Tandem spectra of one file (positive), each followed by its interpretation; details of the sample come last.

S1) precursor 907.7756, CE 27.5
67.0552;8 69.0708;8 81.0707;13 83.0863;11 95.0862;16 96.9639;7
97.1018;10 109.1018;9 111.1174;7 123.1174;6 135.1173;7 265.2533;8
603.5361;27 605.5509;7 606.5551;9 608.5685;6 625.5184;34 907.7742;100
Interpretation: Likely formula C57H104O6 ([M+Na]+, ion C57H104NaO6+). Confidence 0.93. tR 29.7 min.
Peak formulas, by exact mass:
- 67.0552: C5H7+
- 69.0708: C5H9+
- 81.0707: C6H9+
- 83.0863: C6H11+
- 95.0862: C7H11+
- 97.1018: C7H13+
- 109.1018: C8H13+
- 111.1174: C8H15+
- 265.2533: C18H33O+
- 605.5509: C37H74NaO4+
- 625.5184: C39H70NaO4+
- 907.7742: C57H104NaO6+ precursor

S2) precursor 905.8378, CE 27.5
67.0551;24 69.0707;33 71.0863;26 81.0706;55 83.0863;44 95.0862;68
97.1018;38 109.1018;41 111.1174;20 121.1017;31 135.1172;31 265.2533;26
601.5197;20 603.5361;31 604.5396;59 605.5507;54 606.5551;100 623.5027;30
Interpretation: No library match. Formula: undetermined. Small ions: 111.1174 C8H15+, 109.1018 C8H13+, 97.1018 C7H13+, 95.0862 C7H11+, 83.0863 C6H11+, 81.0706 C6H9+, 71.0863 C5H11+, 69.0707 C5H9+, 67.0551 C5H7+. tR 29.7 min.

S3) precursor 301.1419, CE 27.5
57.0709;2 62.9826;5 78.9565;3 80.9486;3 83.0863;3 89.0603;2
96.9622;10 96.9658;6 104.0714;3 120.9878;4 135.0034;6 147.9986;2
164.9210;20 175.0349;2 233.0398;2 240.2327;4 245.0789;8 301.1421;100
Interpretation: Tentative composition C16H22NaO4+. tR 29.7 min.

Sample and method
Species: Homo sapiens
MS platform: Thermo Q Exactive Orbitrap
Preparation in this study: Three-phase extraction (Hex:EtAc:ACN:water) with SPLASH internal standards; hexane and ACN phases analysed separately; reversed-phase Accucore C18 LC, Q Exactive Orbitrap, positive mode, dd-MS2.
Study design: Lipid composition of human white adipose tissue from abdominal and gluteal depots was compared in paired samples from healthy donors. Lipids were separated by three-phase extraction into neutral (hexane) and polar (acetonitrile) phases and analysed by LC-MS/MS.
Clinical group: healthy
Material: adipose tissue
Extract: hexane phase (neutral lipids)
Sample: sample source: Abdominal WAT
Title: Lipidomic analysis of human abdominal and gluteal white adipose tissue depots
